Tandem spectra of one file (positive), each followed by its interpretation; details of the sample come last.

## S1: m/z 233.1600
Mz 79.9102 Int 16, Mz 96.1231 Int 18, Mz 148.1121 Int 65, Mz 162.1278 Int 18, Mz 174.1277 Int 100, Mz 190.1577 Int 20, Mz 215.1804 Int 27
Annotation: No confident match or formula. Observed at 8.1 min.

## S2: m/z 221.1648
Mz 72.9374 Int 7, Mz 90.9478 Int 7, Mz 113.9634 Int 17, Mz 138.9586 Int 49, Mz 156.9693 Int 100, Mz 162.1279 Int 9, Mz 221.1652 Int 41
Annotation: Reads as inorganic or metal-containing ion. Estimated probability 0.80. Observed at 8.1 min.

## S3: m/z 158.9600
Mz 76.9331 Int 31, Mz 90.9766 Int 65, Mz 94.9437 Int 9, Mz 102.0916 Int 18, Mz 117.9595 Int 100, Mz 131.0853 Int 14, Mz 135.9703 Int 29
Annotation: Reads as inorganic or metal-containing ion. Estimated probability 0.80. Observed at 8.1 min.

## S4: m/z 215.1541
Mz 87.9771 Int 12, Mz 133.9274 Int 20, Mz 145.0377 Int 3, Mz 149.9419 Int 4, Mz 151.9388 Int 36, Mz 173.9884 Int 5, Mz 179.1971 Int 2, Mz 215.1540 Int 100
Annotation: Reads as inorganic or metal-containing ion. Estimated probability 0.80. Observed at 8.3 min.

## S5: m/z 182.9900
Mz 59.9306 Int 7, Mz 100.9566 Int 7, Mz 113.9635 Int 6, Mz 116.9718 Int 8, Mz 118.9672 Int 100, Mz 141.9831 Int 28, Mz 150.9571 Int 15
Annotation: Reads as inorganic or metal-containing ion. Estimated probability 0.80. Observed at 8.1 min.

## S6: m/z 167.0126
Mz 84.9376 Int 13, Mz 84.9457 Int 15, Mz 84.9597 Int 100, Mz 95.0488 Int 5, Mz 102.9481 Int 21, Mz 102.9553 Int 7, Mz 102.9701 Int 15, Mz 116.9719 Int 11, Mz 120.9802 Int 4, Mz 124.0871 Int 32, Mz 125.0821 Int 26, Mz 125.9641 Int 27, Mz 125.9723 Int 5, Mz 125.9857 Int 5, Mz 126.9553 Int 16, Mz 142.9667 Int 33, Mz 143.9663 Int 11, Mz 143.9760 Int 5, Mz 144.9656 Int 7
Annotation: Reads as inorganic or metal-containing ion. Estimated probability 0.80. Observed at 8.1 min.

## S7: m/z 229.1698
Mz 55.0550 Int 2 (C4H7+), Mz 83.0968 Int 2, Mz 201.1379 Int 3 (C13H17N2+ (loss of C2H4)), Mz 229.1697 Int 100 (C15H21N2+ precursor)
Annotation: C15H21N2+; most likely C15H20N2 as [M+H]+. No structure assigned. Estimated probability 0.89. Observed at 8.1 min.
Candidates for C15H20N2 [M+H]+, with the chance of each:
  7% 2-cyclohexyl-1-ethylbenzimidazole, CCn1c(C2CCCCC2)nc2ccccc21
  4% CC1CCC(Nc2cccc3c2CCCC3)=N1
  89% something else

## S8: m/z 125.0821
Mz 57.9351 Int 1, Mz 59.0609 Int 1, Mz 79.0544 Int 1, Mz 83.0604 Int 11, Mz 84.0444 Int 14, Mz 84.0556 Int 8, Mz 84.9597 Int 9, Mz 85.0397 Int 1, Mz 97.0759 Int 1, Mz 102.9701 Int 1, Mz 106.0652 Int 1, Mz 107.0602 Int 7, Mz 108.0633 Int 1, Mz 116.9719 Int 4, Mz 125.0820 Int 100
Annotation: Ion formula probably C5H9N4+. Observed at 8.2 min.

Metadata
Species: Rattus
Instrument: Q Exactive
Preparation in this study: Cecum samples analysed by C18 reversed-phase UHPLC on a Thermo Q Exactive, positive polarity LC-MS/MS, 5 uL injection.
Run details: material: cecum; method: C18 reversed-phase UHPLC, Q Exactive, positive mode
Study: SEED - Rat Cecum
